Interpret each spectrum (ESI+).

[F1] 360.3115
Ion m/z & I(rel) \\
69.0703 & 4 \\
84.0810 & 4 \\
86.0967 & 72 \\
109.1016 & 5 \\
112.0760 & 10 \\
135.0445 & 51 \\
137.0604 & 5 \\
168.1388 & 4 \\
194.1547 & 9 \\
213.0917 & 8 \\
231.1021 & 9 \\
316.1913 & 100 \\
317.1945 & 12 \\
Best ion formula, uncertain: C20H42NO4+. The call may need more than this one scan. Retention 304 s.

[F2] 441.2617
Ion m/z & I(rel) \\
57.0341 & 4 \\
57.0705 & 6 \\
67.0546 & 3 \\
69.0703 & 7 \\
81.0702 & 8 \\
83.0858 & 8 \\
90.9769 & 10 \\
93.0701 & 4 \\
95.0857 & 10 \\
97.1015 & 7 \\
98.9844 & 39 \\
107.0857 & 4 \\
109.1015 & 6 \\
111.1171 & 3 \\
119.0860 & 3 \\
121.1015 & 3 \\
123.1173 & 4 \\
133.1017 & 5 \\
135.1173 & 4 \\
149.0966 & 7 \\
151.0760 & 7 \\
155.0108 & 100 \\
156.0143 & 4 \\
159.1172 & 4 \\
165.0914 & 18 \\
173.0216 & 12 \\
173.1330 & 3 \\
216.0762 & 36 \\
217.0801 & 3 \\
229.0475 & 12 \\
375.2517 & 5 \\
A weak lead: LPG O-14:1, C20H41O8P, [M+H]+. Retention 304 s.
Annotated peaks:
57.0341: C3H5O+
57.0705: C4H9+
69.0703: C5H9+
81.0702: C6H9+
83.0858: C6H11+
93.0701: C7H9+
95.0857: C7H11+
97.1015: C7H13+
98.9844: H4O4P+
107.0857: C8H11+
109.1015: C8H13+
133.1017: C10H13+
149.0966: C10H13O+
151.0760: C9H11O2+
155.0108: C3H8O5P+
159.1172: C12H15+
165.0914: C10H13O2+
173.0216: C3H10O6P+
229.0475: C6H14O7P+

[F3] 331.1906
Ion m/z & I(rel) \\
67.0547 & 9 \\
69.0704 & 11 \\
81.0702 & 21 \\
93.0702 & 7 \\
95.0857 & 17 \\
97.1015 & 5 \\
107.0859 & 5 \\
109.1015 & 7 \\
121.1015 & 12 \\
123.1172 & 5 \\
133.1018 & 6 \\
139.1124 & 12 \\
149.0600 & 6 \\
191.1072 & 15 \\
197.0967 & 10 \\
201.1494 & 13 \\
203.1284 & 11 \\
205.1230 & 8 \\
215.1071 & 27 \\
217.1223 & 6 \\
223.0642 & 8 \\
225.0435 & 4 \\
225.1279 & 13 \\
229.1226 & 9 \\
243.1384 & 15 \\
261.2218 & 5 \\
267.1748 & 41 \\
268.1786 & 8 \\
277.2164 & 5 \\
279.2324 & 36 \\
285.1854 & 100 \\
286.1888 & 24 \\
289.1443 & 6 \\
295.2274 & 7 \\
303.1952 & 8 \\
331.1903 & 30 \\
Tentatively Carnosol, CC(C)c1cc2c(c(O)c1O)C13CCCC(C)(C)C1CC2OC3=O or a related isomer (C20H26O4, [M+H]+). Retention 305 s.
Ranked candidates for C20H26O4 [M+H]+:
Carnosol, CC(C)c1cc2c(c(O)c1O)C13CCCC(C)(C)C1CC2OC3=O: 35%
CC(C)c1cc(O)c2c(c1O)C1CC3C(C)(C)CCCC23C(=O)O1: 15%
CC(C)c1cc2c(c(O)c1O)C1(C(=O)O)CCCC3(C)CC31CC2: 6%
CC(C)c1cc2c(c(O)c1O)C1C3CCC(C)(C)C1CC2OC3=O: 5%
CC(C)C1=CC(=O)C2=C(CCC3C(C)(C)CCCC23C(=O)O)C1=O: 3%
not listed: 36%
Annotated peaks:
67.0547: C5H7+
69.0704: C5H9+
81.0702: C6H9+
93.0702: C7H9+
95.0857: C7H11+
97.1015: C7H13+
107.0859: C8H11+
109.1015: C8H13+
121.1015: C9H13+
123.1172: C9H15+
133.1018: C10H13+
139.1124: C9H15O+
149.0600: C9H9O2+
191.1072: C12H15O2+
197.0967: C14H13O+
201.1494: C11H21O3+
203.1284: C10H19O4+
205.1230: C13H17O2+
215.1071: C14H15O2+
217.1223: C14H17O2+
225.1279: C16H17O+
229.1226: C15H17O2+
243.1384: C16H19O2+
267.1748: C19H23O+
285.1854: C19H25O2+
289.1443: C17H21O4+
303.1952: C19H27O3+
331.1903: precursor

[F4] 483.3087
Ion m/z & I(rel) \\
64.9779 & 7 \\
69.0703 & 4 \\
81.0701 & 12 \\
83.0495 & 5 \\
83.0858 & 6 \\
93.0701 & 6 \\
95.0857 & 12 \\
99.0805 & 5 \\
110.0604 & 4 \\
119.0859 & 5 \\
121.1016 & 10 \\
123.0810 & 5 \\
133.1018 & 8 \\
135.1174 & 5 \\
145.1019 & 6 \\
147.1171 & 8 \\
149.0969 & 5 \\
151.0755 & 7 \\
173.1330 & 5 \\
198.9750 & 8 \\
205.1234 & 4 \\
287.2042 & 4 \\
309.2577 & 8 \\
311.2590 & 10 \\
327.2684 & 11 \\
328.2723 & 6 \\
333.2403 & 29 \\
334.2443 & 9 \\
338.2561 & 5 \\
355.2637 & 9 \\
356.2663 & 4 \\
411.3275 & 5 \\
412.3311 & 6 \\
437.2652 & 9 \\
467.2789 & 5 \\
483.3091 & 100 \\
By mass alone: 173.1330 C13H17+, 149.0969 C10H13O+, 147.1171 C11H15+, 145.1019 C11H13+, 135.1174 C10H15+, 133.1018 C10H13+, 123.0810 C8H11O+, 121.1016 C9H13+, 119.0859 C9H11+, 110.0604 C6H8NO+, 99.0805 C6H11O+, 95.0857 C7H11+, 93.0701 C7H9+, 83.0858 C6H11+, 83.0495 C5H7O+, 81.0701 C6H9+, 69.0703 C5H9+. Retention 306 s.

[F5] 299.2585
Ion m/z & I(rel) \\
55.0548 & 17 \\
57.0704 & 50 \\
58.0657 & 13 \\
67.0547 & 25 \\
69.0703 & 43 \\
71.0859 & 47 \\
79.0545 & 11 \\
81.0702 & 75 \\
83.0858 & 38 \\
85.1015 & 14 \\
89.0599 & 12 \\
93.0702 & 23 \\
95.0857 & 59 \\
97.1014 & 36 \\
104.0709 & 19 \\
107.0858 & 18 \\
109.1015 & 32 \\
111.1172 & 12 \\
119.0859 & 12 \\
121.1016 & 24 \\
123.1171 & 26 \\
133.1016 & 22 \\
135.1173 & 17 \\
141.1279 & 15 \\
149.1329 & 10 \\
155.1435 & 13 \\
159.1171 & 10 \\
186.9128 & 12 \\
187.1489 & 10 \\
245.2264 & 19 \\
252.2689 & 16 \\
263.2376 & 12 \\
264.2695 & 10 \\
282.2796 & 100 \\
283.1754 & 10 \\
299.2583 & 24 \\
Composition C18H35O3+; not identified further. Retention 306 s.
Annotated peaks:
55.0548: C4H7+
57.0704: C4H9+
67.0547: C5H7+
69.0703: C5H9+
71.0859: C5H11+
79.0545: C6H7+
81.0702: C6H9+
83.0858: C6H11+
85.1015: C6H13+
93.0702: C7H9+
95.0857: C7H11+
97.1014: C7H13+
107.0858: C8H11+
109.1015: C8H13+
111.1172: C8H15+
119.0859: C9H11+
121.1016: C9H13+
123.1171: C9H15+
133.1016: C10H13+
135.1173: C10H15+
141.1279: C9H17O+
149.1329: C11H17+
155.1435: C10H19O+
159.1171: C12H15+
245.2264: C18H29+
263.2376: C18H31O+
299.2583: precursor

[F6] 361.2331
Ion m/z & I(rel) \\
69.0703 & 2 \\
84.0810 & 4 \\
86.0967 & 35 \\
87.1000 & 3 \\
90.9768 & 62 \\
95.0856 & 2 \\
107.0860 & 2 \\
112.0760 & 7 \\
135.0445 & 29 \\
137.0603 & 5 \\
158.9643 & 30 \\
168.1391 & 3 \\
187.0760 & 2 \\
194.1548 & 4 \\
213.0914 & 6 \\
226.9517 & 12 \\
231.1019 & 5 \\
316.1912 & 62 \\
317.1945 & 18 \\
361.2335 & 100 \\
By mass alone: 137.0603 C8H9O2+, 112.0760 C6H10NO+, 86.0967 C5H12N+, 84.0810 C5H10N+. Retention 306 s.

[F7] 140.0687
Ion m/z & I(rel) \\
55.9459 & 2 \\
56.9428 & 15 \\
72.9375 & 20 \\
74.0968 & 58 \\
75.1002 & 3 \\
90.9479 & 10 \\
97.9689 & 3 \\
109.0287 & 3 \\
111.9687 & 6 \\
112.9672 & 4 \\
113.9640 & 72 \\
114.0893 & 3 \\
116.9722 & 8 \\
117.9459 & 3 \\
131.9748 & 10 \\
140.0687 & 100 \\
Likely inorganic or metal-containing ion. A better scan would help confirm this. Retention 307 s.

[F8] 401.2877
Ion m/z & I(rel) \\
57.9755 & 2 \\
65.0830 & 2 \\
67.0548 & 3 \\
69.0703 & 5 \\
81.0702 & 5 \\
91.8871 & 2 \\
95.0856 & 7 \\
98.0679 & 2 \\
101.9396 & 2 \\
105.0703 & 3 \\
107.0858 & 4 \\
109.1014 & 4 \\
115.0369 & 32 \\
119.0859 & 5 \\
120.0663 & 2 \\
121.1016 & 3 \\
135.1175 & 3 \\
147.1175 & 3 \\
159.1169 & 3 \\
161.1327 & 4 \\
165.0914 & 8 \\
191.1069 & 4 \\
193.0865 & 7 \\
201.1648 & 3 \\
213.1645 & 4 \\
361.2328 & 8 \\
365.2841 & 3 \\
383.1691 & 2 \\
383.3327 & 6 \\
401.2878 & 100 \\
Best ion formula, uncertain: C20H42NaO6+. The call may need more than this one scan. Retention 308 s.
Annotated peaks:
67.0548: C5H7+
69.0703: C5H9+
81.0702: C6H9+
95.0856: C7H11+
105.0703: C8H9+
107.0858: C8H11+
109.1014: C8H13+
115.0369: C3H8NaO3+
119.0859: C9H11+
121.1016: C9H13+
135.1175: C10H15+
147.1175: C11H15+
159.1169: C12H15+
161.1327: C12H17+
165.0914: C10H13O2+
201.1648: C15H21+
213.1645: C16H21+
401.2878: precursor

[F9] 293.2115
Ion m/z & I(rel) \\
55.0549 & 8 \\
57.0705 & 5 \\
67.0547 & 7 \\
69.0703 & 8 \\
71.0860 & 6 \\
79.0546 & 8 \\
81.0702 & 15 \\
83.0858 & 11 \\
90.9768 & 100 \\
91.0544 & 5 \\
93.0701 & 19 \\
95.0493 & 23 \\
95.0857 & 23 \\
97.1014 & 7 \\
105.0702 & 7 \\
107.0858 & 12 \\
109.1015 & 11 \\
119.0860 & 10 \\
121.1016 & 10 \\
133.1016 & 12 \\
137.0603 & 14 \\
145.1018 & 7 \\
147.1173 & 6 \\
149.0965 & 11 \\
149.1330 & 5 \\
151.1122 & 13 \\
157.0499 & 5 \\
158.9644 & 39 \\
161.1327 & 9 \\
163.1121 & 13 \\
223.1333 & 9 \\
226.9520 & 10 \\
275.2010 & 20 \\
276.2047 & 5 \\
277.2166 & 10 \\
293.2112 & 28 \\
Composition C18H29O3+; not identified further. Retention 308 s.
Annotated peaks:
55.0549: C4H7+
57.0705: C4H9+
67.0547: C5H7+
69.0703: C5H9+
71.0860: C5H11+
79.0546: C6H7+
81.0702: C6H9+
83.0858: C6H11+
91.0544: C7H7+
93.0701: C7H9+
95.0493: C6H7O+
95.0857: C7H11+
97.1014: C7H13+
105.0702: C8H9+
107.0858: C8H11+
109.1015: C8H13+
119.0860: C9H11+
121.1016: C9H13+
133.1016: C10H13+
137.0603: C8H9O2+
145.1018: C11H13+
147.1173: C11H15+
149.0965: C10H13O+
149.1330: C11H17+
151.1122: C10H15O+
161.1327: C12H17+
163.1121: C11H15O+
223.1333: C13H19O3+
275.2010: C18H27O2+
293.2112: precursor

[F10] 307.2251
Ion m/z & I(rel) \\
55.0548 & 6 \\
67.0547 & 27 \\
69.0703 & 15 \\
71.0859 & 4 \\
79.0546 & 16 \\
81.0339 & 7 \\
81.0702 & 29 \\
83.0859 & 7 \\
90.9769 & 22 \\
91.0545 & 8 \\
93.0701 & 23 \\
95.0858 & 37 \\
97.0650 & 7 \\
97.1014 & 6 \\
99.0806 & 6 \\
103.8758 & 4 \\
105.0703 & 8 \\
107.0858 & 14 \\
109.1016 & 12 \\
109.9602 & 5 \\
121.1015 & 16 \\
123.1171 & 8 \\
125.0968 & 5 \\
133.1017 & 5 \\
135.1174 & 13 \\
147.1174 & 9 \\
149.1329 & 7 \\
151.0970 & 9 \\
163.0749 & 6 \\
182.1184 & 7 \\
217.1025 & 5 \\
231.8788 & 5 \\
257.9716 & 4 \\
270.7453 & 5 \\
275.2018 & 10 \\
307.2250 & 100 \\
By mass alone: 151.0970 C6H15O4+, 125.0968 C8H13O+, 123.1171 C9H15+, 121.1015 C9H13+, 109.1016 C8H13+, 107.0858 C8H11+, 105.0703 C8H9+, 99.0806 C6H11O+, 97.1014 C7H13+, 97.0650 C6H9O+, 95.0858 C7H11+, 93.0701 C7H9+, 91.0545 C7H7+, 83.0859 C6H11+, 81.0702 C6H9+, 81.0339 C5H5O+, 79.0546 C6H7+, 71.0859 C5H11+, 69.0703 C5H9+, 67.0547 C5H7+, 55.0548 C4H7+. Retention 308 s.

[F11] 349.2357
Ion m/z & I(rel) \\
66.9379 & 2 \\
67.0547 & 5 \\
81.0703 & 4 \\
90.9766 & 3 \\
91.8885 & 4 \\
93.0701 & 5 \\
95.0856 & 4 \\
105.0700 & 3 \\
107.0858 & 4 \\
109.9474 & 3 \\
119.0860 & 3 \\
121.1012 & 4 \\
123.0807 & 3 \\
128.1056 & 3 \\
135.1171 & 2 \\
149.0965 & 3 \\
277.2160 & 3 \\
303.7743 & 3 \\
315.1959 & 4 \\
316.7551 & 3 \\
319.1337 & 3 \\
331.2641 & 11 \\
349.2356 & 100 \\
Ion C19H34NaO4+, likely [M+Na]+ of C19H34O4; structure open. Another ion of the same compound would help confirm this. Retention 309 s.
Annotated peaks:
67.0547: C5H7+
81.0703: C6H9+
93.0701: C7H9+
95.0856: C7H11+
105.0700: C8H9+
107.0858: C8H11+
119.0860: C9H11+
121.1012: C9H13+
123.0807: C8H11O+
135.1171: C10H15+
149.0965: C10H13O+
277.2160: C18H29O2+
349.2356: precursor

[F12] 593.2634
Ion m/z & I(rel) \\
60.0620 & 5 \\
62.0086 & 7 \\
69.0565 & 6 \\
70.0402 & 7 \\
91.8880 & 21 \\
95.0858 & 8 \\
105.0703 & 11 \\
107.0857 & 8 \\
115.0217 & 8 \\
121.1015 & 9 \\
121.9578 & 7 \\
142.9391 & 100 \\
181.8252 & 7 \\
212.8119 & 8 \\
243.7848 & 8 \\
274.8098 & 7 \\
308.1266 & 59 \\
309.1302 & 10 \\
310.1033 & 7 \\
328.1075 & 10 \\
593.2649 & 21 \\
Composition C34H38N2NaO6+; not identified further. A better scan would help confirm this. Some main peaks are unassigned, so the spectrum may be mixed. Retention 311 s.

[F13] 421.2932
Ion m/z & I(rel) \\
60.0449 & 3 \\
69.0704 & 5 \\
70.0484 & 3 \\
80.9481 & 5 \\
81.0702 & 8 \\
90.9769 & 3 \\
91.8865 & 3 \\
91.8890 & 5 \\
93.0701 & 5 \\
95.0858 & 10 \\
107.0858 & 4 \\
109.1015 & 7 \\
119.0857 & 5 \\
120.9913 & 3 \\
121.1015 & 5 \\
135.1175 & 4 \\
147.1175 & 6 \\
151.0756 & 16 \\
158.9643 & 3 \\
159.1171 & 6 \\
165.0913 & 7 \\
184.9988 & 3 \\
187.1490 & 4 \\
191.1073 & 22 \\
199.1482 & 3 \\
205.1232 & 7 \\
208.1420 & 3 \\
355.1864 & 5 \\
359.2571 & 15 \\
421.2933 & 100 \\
By mass alone: 159.1171 C12H15+, 147.1175 C11H15+, 135.1175 C10H15+, 121.1015 C9H13+, 119.0857 C9H11+, 109.1015 C8H13+, 107.0858 C8H11+, 95.0858 C7H11+, 93.0701 C7H9+, 81.0702 C6H9+, 69.0704 C5H9+, 60.0449 C2H6NO+. Retention 312 s.

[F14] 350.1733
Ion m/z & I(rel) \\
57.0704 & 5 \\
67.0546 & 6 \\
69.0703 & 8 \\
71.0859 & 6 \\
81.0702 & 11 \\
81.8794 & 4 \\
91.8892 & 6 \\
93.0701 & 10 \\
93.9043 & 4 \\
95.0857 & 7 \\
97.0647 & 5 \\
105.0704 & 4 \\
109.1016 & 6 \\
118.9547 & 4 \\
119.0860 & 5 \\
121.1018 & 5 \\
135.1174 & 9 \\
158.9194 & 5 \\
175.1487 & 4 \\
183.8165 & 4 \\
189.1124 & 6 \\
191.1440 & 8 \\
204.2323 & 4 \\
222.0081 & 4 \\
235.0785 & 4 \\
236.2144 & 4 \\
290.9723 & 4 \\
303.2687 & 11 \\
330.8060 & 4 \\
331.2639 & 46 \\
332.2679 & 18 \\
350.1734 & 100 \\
Ion C20H25NNaO3+, likely [M+Na]+ of C20H25NO3; structure open. Class: Benzodioxoles. Another ion of the same compound would help confirm this. Retention 313 s.
Annotated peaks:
57.0704: C4H9+
67.0546: C5H7+
69.0703: C5H9+
71.0859: C5H11+
81.0702: C6H9+
93.0701: C7H9+
95.0857: C7H11+
97.0647: C6H9O+
105.0704: C8H9+
109.1016: C8H13+
119.0860: C9H11+
121.1018: C9H13+
135.1174: C10H15+
175.1487: C13H19+
191.1440: C13H19O+
350.1734: precursor

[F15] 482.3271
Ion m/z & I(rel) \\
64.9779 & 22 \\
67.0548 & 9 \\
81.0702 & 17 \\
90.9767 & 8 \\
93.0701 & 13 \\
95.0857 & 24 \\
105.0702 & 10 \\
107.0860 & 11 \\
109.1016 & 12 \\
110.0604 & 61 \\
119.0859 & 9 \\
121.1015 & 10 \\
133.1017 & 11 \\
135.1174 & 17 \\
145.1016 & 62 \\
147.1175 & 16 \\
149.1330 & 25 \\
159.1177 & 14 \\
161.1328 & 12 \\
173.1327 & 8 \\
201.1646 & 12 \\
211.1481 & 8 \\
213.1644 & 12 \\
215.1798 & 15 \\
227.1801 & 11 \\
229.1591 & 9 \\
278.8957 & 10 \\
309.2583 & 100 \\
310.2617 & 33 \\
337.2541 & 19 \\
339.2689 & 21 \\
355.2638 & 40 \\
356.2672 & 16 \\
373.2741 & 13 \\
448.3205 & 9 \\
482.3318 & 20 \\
Ion C30H44NO4+, likely [M+H]+ of C30H43NO4; structure open. Class: Steroids and steroid derivatives. Retention 314 s.
Ranked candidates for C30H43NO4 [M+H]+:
CC(CCC(=O)Nc1ccccc1O)C1CCC2C3CCC4CC(O)CCC4(C)C3CC(=O)C12C (in silico): 7%
CC(CCC(=O)Nc1ccc(O)cc1)C1CCC2C3CCC4CC(O)CCC4(C)C3CC(=O)C12C (in silico): 6%
not listed: 87%
Annotated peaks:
67.0548: C5H7+
81.0702: C6H9+
93.0701: C7H9+
95.0857: C7H11+
105.0702: C8H9+
107.0860: C8H11+
109.1016: C8H13+
110.0604: C6H8NO+
119.0859: C9H11+
121.1015: C9H13+
133.1017: C10H13+
135.1174: C10H15+
145.1016: C11H13+
147.1175: C11H15+
149.1330: C11H17+
159.1177: C12H15+
161.1328: C12H17+
173.1327: C13H17+
201.1646: C15H21+
211.1481: C16H19+
213.1644: C16H21+
215.1798: C16H23+
227.1801: C17H23+
229.1591: C16H21O+
309.2583: C23H33+
337.2541: C24H33O+
339.2689: C24H35O+
355.2638: C24H35O2+
373.2741: C24H37O3+
482.3318: precursor

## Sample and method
Sample origin: Homo sapiens
MS platform: Q Exactive
Material form: lyophilized
Extract: methanol-water (1:1)
Method: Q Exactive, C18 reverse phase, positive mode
Treatment: vegan diet
Material: feces
Study: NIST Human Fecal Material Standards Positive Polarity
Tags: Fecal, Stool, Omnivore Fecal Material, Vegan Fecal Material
